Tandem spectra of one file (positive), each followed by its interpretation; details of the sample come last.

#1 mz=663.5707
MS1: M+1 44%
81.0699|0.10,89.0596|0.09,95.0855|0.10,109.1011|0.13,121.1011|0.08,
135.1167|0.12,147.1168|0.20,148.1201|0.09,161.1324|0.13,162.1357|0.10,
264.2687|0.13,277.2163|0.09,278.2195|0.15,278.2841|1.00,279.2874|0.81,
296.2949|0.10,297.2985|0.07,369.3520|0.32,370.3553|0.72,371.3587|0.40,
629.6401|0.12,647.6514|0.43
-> The ion is C45H75O3+. A better scan would help confirm this. Some main peaks are unassigned, so the spectrum may be mixed. RT 10.6 min. CE 35.

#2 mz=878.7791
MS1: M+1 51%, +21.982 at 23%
93.0698|0.09 [C7H9+],95.0854|0.32 [C7H11+],97.1010|0.09 [C7H13+],109.1010|0.18 [C8H13+],121.1011|0.12 [C9H13+],
123.1167|0.09 [C9H15+],135.1167|0.10 [C10H15+],261.2210|0.09 [C18H29O+],263.2370|0.17 [C18H31O+],313.2737|0.11 [C19H37O3+],
561.4875|0.65 [C36H65O4+],563.5032|1.00 [C36H67O4+],565.5181|0.11 [C36H69O4+],573.4875|0.45,575.5031|0.25 [C37H67O4+],
577.5184|0.42 [C37H69O4+],587.5032|0.94,589.5204|0.09,591.5349|0.21 [C38H71O4+],601.5189|0.57,
825.7332|0.15 [C54H97O5+],843.7426|0.68 [C54H99O6+]
-> Best ion formula, uncertain: C54H104NO7+. RT 10.6 min. CE 35.

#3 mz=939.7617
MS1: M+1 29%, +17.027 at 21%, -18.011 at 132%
95.0852|0.02 [C7H11+],109.1010|0.02 [C8H13+],335.2195|0.03 [C18H32NaO4+],337.2337|0.02 [C18H34NaO4+],541.3861|0.04 [C32H54NaO5+],
577.5172|0.02,578.5211|0.06,589.4875|0.02,601.5195|0.02 [C39H69O4+],602.5212|0.02,
603.5356|0.03 [C39H71O4+],618.5187|0.02,625.5152|0.03,655.4903|0.04 [C39H68NaO6+],657.5048|0.05,
697.5370|0.02 [C42H74NaO6+],811.6412|0.02 [C49H88NaO7+],823.6417|0.27 [C50H88NaO7+],837.6554|0.05 [C51H90NaO7+],851.6727|0.07 [C52H92NaO7+],
921.7475|0.10 [C57H102NaO7+],939.7597|1.00 [C57H104NaO8+ precursor]
-> Best ion formula, uncertain: C57H104NaO8+. RT 10.6 min. CE 35.

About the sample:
Source: Homo sapiens
Mass spectrometer: Obitrap ID-X Tribrid
Decomposition stage: Fresh
Material: tibial bone
Method: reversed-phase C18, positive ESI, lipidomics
Time: 2-10 days (fresh, pre-placement)
Clinical group: deceased body donor
Title: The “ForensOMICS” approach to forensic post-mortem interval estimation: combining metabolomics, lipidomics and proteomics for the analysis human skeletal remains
